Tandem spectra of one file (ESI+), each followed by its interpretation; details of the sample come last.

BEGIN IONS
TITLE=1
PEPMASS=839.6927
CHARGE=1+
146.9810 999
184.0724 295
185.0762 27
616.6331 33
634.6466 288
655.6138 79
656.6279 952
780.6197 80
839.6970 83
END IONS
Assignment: Likely formula C47H97N2O6P ([M+Na]+, ion C47H97N2NaO6P+). Likely class: Sphingolipids. Confidence 0.74. Retention time: 59.2 min.
Peak assignments: 146.9810 C2H5NaO4P+ | 634.6466 C42H84NO2+ | 656.6279 C42H83NNaO2+ | 780.6197 C44H88NNaO6P+ (C3H9N lost) | 839.6970 precursor

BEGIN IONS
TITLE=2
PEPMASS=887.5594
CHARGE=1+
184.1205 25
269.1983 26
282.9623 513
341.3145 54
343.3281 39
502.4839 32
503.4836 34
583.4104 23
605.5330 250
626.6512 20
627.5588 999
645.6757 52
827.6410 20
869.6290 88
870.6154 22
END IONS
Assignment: Likely formula C45H85O13P ([M+Na]+, ion C45H85NaO13P+). Likely class: Glycerophospholipids. This scan alone may not settle the call. Confidence 0.93. Retention time: 59.2 min.
Peak assignments: 605.5330 C35H73O7+

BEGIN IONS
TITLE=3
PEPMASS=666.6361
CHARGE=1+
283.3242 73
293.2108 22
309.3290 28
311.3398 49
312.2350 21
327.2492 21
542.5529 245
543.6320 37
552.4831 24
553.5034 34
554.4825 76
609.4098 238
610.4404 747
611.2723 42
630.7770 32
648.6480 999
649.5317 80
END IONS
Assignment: Best ion formula, uncertain: C42H84NO4+. Much of the strong signal is not assigned to this ion. Retention time: 59.3 min.

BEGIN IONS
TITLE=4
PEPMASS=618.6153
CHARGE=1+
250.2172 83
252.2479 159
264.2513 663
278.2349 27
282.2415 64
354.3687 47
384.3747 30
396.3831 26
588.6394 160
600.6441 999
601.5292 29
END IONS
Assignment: Ion formula C41H80NO2+; adduct and structure open. This scan alone may not settle the call. Much of the strong signal is not assigned to this ion. Retention time: 59.5 min.

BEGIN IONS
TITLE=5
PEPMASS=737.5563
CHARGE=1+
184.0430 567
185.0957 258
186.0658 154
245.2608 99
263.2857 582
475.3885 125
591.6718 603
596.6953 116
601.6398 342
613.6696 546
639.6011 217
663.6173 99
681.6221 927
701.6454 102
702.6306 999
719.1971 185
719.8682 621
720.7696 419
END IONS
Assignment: Best ion formula, uncertain: C42H78N2O6P+. This scan alone may not settle the call. Much of the strong signal is not assigned to this ion. Retention time: 59.6 min.

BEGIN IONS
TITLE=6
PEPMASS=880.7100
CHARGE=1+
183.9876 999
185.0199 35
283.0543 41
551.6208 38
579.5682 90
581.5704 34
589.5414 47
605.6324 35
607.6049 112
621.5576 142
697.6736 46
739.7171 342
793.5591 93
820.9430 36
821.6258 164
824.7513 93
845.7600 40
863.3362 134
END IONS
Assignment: Best ion formula, uncertain: C52H99NO7P+. This scan alone may not settle the call. Retention time: 59.6 min.

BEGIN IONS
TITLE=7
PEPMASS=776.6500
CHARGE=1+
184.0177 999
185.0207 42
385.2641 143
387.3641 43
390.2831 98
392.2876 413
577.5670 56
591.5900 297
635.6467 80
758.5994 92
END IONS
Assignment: Best ion formula, uncertain: C44H91NO7P+. This scan alone may not settle the call. Much of the strong signal is not assigned to this ion. Retention time: 59.7 min.

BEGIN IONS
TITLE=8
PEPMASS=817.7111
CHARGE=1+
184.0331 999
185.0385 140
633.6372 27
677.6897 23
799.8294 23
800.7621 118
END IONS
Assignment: Best ion formula, uncertain: C47H98N2O6P+. This ion alone may not settle the call. Much of the strong signal is not assigned to this ion. Retention time: 59.8 min.

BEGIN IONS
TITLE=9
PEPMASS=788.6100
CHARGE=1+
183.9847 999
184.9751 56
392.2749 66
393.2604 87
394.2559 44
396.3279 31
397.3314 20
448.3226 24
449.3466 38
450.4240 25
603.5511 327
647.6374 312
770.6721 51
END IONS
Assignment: Best ion formula, uncertain: C44H87NO8P+. This scan alone may not settle the call. Much of the strong signal is not assigned to this ion. Retention time: 59.8 min.

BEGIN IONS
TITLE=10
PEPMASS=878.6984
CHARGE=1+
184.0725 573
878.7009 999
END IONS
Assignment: Likely formula C52H96NO7P ([M+H]+, ion C52H97NO7P+). This scan alone may not settle the call. Confidence 0.72. Retention time: 59.9 min.
Peak assignments: 184.0725 C5H15NO4P+ | 878.7009 precursor

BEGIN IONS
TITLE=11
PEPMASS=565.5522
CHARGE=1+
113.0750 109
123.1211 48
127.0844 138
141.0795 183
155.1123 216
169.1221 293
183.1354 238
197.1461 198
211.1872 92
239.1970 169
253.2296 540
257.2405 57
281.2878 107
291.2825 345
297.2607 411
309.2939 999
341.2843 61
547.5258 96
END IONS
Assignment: Ion formula C37H73O3+; adduct and structure open. This ion alone may not settle the call. Much of the strong signal is not assigned to this ion. Retention time: 60.0 min.

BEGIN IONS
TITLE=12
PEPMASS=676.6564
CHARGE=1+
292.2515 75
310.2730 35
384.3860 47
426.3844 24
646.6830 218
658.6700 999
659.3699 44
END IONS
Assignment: Reads as inorganic or metal-containing ion. Confidence 0.80. Retention time: 60.0 min.

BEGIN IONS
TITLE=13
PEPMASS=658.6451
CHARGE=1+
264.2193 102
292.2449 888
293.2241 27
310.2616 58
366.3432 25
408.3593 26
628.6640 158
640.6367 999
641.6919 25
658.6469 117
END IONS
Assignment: Best ion formula, uncertain: C44H84NO2+. This scan alone may not settle the call. Much of the strong signal is not assigned to this ion. Retention time: 60.1 min.

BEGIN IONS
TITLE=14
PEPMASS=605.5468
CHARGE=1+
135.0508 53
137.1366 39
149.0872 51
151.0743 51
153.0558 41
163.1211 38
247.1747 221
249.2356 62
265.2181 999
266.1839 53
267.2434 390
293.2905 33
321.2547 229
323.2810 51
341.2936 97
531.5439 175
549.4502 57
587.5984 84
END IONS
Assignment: Ion formula C39H73O4+; adduct and structure open. This scan alone may not settle the call. Retention time: 60.2 min.

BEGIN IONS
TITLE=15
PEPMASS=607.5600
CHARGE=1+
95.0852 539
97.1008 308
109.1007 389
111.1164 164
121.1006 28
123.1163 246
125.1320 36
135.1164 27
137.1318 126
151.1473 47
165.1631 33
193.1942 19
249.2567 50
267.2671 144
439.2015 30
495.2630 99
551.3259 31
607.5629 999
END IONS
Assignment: Ion formula C39H75O4+; adduct and structure open. Likely class: Glycerolipids. Confidence 1.00. Retention time: 60.2 min.
Peak assignments: 95.0852 C7H11+ | 97.1008 C7H13+ | 109.1007 C8H13+ | 111.1164 C8H15+ | 121.1006 C9H13+ | 123.1163 C9H15+ | 125.1320 C9H17+ | 135.1164 C10H15+ | 137.1318 C10H17+ | 151.1473 C11H19+ | 165.1631 C12H21+ | 249.2567 C18H33+ | 267.2671 C18H35O+ | 607.5629 precursor

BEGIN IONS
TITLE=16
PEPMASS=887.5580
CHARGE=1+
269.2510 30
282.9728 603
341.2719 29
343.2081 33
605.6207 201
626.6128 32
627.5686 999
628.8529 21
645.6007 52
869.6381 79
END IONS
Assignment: A weak lead: PI 38:4, C47H83O13P, [M+H]+. This scan alone may not settle the call. Confidence 0.66. Retention time: 60.4 min.
Peak assignments: 605.6207 C41H81O2+ | 627.5686 C42H75O3+

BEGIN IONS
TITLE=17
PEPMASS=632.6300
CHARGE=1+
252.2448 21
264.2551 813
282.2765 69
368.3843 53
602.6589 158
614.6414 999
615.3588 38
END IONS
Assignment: Ion formula C42H82NO2+; adduct and structure open. This scan alone may not settle the call. Much of the strong signal is not assigned to this ion. Retention time: 60.5 min.

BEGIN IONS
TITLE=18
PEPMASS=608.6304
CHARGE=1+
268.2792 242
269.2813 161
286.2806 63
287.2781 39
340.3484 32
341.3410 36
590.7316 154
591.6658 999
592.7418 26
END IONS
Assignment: Ion formula C40H82NO2+; adduct and structure open. This scan alone may not settle the call. Much of the strong signal is not assigned to this ion. Retention time: 60.5 min.

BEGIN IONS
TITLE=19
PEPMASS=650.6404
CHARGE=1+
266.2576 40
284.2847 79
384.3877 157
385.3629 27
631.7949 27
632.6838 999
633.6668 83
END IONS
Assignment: Best ion formula, uncertain: C42H84NO3+. This scan alone may not settle the call. Retention time: 60.6 min.

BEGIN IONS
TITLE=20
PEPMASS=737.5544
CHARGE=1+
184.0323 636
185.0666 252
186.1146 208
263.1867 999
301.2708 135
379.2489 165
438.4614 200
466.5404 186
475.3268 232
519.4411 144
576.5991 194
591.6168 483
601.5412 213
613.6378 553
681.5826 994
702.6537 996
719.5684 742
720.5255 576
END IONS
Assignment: Best ion formula, uncertain: C42H78N2O6P+. This scan alone may not settle the call. Retention time: 60.6 min.

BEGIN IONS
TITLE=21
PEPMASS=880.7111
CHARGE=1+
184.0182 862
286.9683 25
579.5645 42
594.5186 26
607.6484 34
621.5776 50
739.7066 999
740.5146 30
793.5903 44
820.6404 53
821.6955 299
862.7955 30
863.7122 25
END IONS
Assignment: Best ion formula, uncertain: C52H99NO7P+. Confidence 0.51. Retention time: 60.8 min.
Peak assignments: 621.5776 C40H77O4+ | 739.7066 C47H96O3P+ | 821.6955 C50H96NO5P+•

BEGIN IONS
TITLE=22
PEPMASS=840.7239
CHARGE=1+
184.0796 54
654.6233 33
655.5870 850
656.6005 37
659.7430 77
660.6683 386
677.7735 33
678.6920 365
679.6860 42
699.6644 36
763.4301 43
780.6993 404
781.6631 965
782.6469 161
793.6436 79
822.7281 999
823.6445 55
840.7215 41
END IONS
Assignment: Best ion formula, uncertain: C50H98NO8+. Much of the strong signal is not assigned to this ion. Retention time: 60.8 min.

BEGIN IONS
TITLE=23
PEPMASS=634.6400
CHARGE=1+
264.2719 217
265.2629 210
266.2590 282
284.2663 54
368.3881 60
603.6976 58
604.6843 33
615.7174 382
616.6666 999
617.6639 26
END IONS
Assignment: Reads as inorganic or metal-containing ion. This scan alone may not settle the call. Confidence 0.78. Retention time: 60.9 min.

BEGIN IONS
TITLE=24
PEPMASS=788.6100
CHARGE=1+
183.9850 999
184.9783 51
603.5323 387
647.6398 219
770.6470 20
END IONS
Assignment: Best ion formula, uncertain: C44H87NO8P+. This scan alone may not settle the call. Much of the strong signal is not assigned to this ion. Retention time: 60.9 min.

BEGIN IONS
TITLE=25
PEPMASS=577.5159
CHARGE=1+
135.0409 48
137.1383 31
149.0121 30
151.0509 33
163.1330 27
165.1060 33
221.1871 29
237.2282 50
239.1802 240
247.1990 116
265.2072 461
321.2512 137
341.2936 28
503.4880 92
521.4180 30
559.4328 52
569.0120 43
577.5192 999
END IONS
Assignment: Ion formula C37H69O4+; adduct and structure open. This scan alone may not settle the call. Retention time: 61.2 min.

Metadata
Sample origin: Homo sapiens
Mass spectrometer: LTQ Orbitrap Velos
Preparation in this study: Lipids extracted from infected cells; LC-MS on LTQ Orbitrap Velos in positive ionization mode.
Sample metadata: method: lipidomics, positive ionization, LTQ Orbitrap Velos; treatment: icSARS-CoV infection; strain: 2B4; material: cells; time: 36 h post-infection; dose: MOI 5
Project: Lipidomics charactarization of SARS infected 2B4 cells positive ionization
Tags: proteomics
MassIVE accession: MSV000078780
